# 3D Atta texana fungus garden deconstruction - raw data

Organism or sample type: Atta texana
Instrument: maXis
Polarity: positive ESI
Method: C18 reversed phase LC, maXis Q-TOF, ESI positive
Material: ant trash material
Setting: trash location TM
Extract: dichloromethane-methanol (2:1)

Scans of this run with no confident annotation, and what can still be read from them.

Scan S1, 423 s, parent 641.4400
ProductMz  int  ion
175.1482  6  C13H19+
187.1495  5
189.1654  7
217.1619  12
218.1599  6
369.2451  6
389.3220  5
407.3300  14  C29H43O+
435.3288  11
436.3201  7
453.3368  100  C30H45O3+
454.3400  31
455.3445  8
591.2253  5
Best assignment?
Likely formula C39H60O7 ([M+H]+, ion C39H61O7+).

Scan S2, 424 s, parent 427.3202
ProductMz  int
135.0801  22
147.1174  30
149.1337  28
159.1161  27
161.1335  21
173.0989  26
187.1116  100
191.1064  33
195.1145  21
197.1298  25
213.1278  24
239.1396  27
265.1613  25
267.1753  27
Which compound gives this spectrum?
Composition C28H43O3+; not identified further.

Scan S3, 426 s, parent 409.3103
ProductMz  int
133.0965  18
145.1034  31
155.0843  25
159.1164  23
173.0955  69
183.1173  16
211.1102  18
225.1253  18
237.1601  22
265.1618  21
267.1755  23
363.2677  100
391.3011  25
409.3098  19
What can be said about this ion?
Best ion formula, uncertain: C28H41O2+. A better scan would help confirm this.

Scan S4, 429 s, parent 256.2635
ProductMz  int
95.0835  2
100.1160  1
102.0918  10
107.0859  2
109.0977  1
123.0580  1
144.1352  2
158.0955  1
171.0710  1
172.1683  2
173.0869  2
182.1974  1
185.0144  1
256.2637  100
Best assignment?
Best ion formula, uncertain: C16H34NO+.

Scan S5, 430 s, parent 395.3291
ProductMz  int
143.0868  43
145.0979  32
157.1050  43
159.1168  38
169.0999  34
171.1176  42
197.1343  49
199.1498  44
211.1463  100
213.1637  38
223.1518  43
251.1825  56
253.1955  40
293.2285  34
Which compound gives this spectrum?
Best ion formula, uncertain: C28H43O+. Another ion of the same compound would help confirm this.

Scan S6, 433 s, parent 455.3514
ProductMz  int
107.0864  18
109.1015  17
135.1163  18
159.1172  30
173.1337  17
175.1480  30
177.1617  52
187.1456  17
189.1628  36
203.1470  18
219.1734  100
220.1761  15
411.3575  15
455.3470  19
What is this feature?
Composition C30H47O3+; not identified further.

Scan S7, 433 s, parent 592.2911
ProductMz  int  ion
409.3428  5
473.2347  6
487.2570  4
488.2726  5
503.2411  6  C32H31N4O2+ loss of C3H7NO2
504.2751  4  C32H34N5O+ loss of C3H4O3
515.2458  6  C33H31N4O2+ loss of C2H7NO2
532.2695  100  C33H34N5O2+ loss of C2H4O2
533.2736  38
534.2754  6
560.2668  10  C34H34N5O3+ loss of CH4O
561.2714  6
592.2884  31  C35H38N5O4+ precursor
What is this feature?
Likely formula C35H37N5O4 ([M+H]+, ion C35H38N5O4+). Likely class: Tetrapyrroles and derivatives.

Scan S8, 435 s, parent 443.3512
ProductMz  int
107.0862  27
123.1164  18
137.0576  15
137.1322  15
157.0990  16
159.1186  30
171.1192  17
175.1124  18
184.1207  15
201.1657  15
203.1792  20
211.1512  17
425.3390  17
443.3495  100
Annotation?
Composition C29H47O3+; not identified further.

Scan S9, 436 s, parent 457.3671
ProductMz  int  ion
109.1018  35  C8H13+
137.0951  31  C9H13O+
149.1326  45  C11H17+
163.1490  31
165.0918  100  C10H13O2+
177.1284  34
201.1277  80  C14H17O+
203.1439  26  C14H19O+
215.1417  28  C15H19O+
219.1379  40  C14H19O2+
229.1590  26  C16H21O+
421.3463  55  C30H45O+ loss of 2 H2O
439.3553  69  C30H47O2+ loss of H2O
440.3621  27
Which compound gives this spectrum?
Likely formula C30H48O3 ([M+H]+, ion C30H49O3+).

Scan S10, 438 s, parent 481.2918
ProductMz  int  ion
109.1038  3
133.0684  3
133.0992  3
135.1180  5
161.1299  3
163.1530  3
197.1261  3
215.1495  3
355.2236  59  C21H32NaO3+
356.2274  12
423.3275  3
465.3268  3
479.3488  14
481.2917  100  C28H42NaO5+ precursor
Best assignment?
Likely formula C28H42O5 ([M+Na]+, ion C28H42NaO5+). A better scan would help confirm this.
Possible structures for C28H42O5 [M+Na]+ (probability): Chaxine B, CC(C)C(C)C=CC(C)C1CCC2C(=CC(=O)OC3(C)CCC(O)CC3=O)C(=O)CCC21C, p=0.29; CC(C)C(C)C=CC(C)C1CCC2C(=CC(=O)OC3CCC(C)(O)C(=O)C3)C(=O)CCC21C, p=0.04; other, p=0.67

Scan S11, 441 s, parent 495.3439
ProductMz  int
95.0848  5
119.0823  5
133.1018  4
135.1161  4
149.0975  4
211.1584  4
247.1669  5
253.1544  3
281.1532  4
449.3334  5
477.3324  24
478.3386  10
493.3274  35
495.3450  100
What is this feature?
Best ion formula, uncertain: C30H48NaO4+.

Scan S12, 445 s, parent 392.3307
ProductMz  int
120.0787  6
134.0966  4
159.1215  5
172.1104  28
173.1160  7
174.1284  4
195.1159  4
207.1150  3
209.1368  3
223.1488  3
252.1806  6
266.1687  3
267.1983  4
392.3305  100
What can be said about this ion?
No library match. No confident formula. By mass alone: 174.1284 C12H16N+, 134.0966 C9H12N+.

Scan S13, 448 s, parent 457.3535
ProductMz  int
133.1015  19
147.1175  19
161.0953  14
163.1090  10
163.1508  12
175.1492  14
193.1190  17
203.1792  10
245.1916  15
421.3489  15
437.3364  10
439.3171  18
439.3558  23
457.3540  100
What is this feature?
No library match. No confident formula. By mass alone: 147.1175 C11H15+, 133.1015 C10H13+.

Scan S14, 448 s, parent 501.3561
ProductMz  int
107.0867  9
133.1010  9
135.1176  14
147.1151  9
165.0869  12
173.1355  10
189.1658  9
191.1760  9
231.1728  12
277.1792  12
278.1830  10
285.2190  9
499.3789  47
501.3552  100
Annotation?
Best ion formula, uncertain: C31H49O5+.

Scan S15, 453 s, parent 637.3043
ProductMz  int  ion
147.1174  12  C11H15+
239.0474  11  C11H12O4P+
337.0222  56  C11H15O8P2+
338.0235  6
393.0852  53  C15H23O8P2+
394.0884  9
395.0866  5
469.1173  10  C21H27O8P2+
525.1794  55  C25H35O8P2+
526.1814  14
581.2416  100  C29H43O8P2+ loss of C4H8
582.2454  33
635.2855  6
637.3023  19  C33H51O8P2+ precursor
Best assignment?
Best ion formula, uncertain: C33H51O8P2+.
Possible structures for C33H50O8P2 [M+H]+ (probability): CC(C)(C)c1ccc(OP2(=O)OCC3(CO2)COP(=O)(Oc2ccc(C(C)(C)C)cc2C(C)(C)C)OC3)c(C(C)(C)C)c1, p=0.47; other, p=0.53

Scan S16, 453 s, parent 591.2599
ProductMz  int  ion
239.1655  7
447.2166  5
460.2249  10
461.2300  9
462.2377  5
492.2504  5
505.2256  10  C31H29N4O3+ loss of C4H6O2
531.2430  4
532.2521  5
533.2545  100  C33H33N4O3+ loss of C2H2O2
534.2573  23
564.2349  5
565.2761  8
591.2592  26  C35H35N4O5+ precursor
Annotation?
Best ion formula, uncertain: C35H35N4O5+. Another ion of the same compound would help confirm this.

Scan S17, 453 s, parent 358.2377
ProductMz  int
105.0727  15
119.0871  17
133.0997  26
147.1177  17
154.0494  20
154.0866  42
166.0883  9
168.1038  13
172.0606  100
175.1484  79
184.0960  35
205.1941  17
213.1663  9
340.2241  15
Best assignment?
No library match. No confident formula. By mass alone: 154.0866 C8H12NO2+.

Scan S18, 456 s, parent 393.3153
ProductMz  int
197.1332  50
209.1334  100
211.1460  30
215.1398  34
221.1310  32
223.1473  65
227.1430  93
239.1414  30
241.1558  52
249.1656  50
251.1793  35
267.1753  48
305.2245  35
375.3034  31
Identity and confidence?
Best ion formula, uncertain: C28H41O+.

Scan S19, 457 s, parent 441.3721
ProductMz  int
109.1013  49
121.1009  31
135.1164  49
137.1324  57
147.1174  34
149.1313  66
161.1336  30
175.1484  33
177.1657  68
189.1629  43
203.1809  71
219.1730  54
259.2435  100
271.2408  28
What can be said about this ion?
Composition C30H49O2+; not identified further. A better scan would help confirm this.

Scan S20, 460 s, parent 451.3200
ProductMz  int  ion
147.1163  9  C11H15+
161.0959  16  C11H13O+
189.1261  8
191.1784  17  C14H23+
203.1429  21  C14H19O+
215.1805  9
231.1745  9  C16H23O+
255.1369  8  C17H19O2+
297.1838  24  C20H25O2+
393.2791  18  C27H37O2+ loss of C3H6O
407.3318  25  C29H43O+ loss of CO2
435.3239  100
436.3285  19
451.3198  15  C30H43O3+ precursor
Identity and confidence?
Best ion formula, uncertain: C30H43O3+.

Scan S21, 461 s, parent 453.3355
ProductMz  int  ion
161.0960  19  C11H13O+
175.1122  8  C12H15O+
189.1265  13  C13H17O+
191.1814  10
203.1431  16  C14H19O+
231.1753  9  C16H23O+
297.1857  17  C20H25O2+
393.2789  16  C27H37O2+ loss of C3H8O
407.3317  19  C29H43O+ loss of CH2O2
417.3177  9
435.3250  100  C30H43O2+ loss of H2O
436.3283  32
437.3377  16
453.3351  22  C30H45O3+ precursor
Best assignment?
Likely formula C30H44O3 ([M+H]+, ion C30H45O3+).

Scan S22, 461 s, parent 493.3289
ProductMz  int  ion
109.1010  4  C8H13+
131.0856  5  C10H11+
147.1200  5
161.1321  4  C12H17+
189.1607  6
407.3226  4
435.3156  5
451.3164  7  C28H44NaO3+ loss of C2H2O
453.3213  5
475.3154  100  C30H44NaO3+ loss of H2O
476.3214  25
477.3267  9
491.3055  7
493.3297  30  C30H46NaO4+ precursor
Annotation?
Likely formula C30H46O4 ([M+Na]+, ion C30H46NaO4+).

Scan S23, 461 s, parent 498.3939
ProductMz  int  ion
161.0937  5
191.1783  10  C14H23+
203.1428  7  C14H19O+
203.1770  6
297.1837  12  C20H25O2+
393.2801  10
407.3295  14  C29H43O+ loss of C3H9NO2
417.3144  5  C30H41O+ loss of C2H11NO2
435.3251  100  C30H43O2+ loss of C2H9NO
436.3296  33
437.3319  6
453.3359  26  C30H45O3+ loss of C2H7N
454.3403  7
495.3450  5
Identity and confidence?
Best ion formula, uncertain: C32H52NO3+. A better scan would help confirm this.

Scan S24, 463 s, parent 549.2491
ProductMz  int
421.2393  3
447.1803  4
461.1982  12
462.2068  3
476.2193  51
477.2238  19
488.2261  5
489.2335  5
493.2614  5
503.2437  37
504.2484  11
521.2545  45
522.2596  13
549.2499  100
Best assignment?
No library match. No confident formula. Precursor loses CO to 521.2545, CH2O2 to 503.2437.

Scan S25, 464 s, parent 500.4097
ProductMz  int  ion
199.1099  13
217.1192  11
273.1814  10
299.1955  12
419.3307  32  C30H43O+ loss of C2H11NO2
420.3357  13
421.3342  12  C29H43NO+•
435.3321  11
437.3410  100  C30H45O2+ loss of C2H9NO
438.3454  26
439.3548  12  C30H47O2+ loss of C2H7NO
455.3496  24  C30H47O3+ loss of C2H7N
456.3592  19  C30H48O3+•
461.3394  9
Best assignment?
Best ion formula, uncertain: C32H54NO3+.
Possible structures for C32H50O3 [M+NH4]+ (probability): CCOC(=O)C12CCC(C)(C)CC1C1=CCC3C4(C)CCC(=O)C(C)(C)C4CCC3(C)C1(C)CC2, p=0.23; other, p=0.77

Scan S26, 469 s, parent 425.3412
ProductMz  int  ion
107.0871  61
133.1005  98  C10H13+
145.1025  60
147.1159  72  C11H15+
159.1186  54
173.1325  54  C13H17+
175.1496  59
187.1475  100  C14H19+
189.1637  66  C14H21+
201.1616  65
205.1570  66
219.1744  73  C15H23O+
295.2408  61  C22H31+
425.3400  78  C29H45O2+ precursor
What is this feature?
Best ion formula, uncertain: C29H45O2+.

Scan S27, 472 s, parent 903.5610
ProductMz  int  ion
503.2513  11
537.2505  28  C32H33N4O4+
538.2590  36  C34H36NO5+
539.2610  13
565.2451  35  C33H33N4O5+
566.2496  18  C33H34N4O5+•
581.2796  13  C36H39NO6+•
606.2493  9  C37H36NO7+
607.2546  16  C35H35N4O6+
624.2575  19  C35H36N4O7+•
625.2646  100  C35H37N4O7+
626.2668  31
885.5528  21  C55H73N4O6+ loss of H2O
903.5711  63  C55H75N4O7+ precursor
Annotation?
Best ion formula, uncertain: C55H75N4O7+. This spectrum alone may not be enough to confirm it.
Possible structures for C55H74N4O7 [M+H]+ (probability): C=Cc1c(C)c2cc3nc(c4c5nc(cc6[nH]c(cc1[nH]2)c(C)c6CC)C(C)=C5C(=O)OC4(O)C(=O)OC)C(CCC(=O)OCC=C(C)CCCC(C)CCCC(C)CCCC(C)C)C3C, p=0.11; other, p=0.89

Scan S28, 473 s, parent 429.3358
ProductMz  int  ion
107.0862  38  C8H11+
133.0995  31
135.1169  34  C10H15+
147.1179  47
149.1328  32  C11H17+
159.1166  31  C12H15+
161.0974  34
163.1472  33  C12H19+
173.0964  44  C12H13O+
175.1104  51
187.1120  41  C13H15O+
191.1062  100  C12H15O2+
199.1484  31  C15H19+
393.3133  32  C28H41O+ loss of 2 H2O
What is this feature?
Likely formula C28H44O3 ([M+H]+, ion C28H45O3+). Likely class: Steroids and steroid derivatives.
Possible structures for C28H44O3 [M+H]+ (probability): Ergosterol peroxide, CC(C)C(C)C=CC(C)C1CCC2C1(C)CCC1C23C=CC2(CC(O)CCC12C)OO3, p=0.30; CC(C)CC=CC(C)C1CCC2C1(C)CCC1C23C=CC2(CC(C)(O)CCC12C)OO3, p=0.09; CC(C)C(C)C=CC(C)C1CCC2(C)C1CCC1C3(C)CCC(O)CC34C=CC12OO4, p=0.04; other, p=0.57

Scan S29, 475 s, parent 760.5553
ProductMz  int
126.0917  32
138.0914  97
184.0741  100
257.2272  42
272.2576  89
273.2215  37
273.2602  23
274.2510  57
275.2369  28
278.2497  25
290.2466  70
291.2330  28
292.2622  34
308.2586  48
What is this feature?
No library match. No confident formula. By mass alone: 138.0914 C8H12NO+, 126.0917 C7H12NO+.
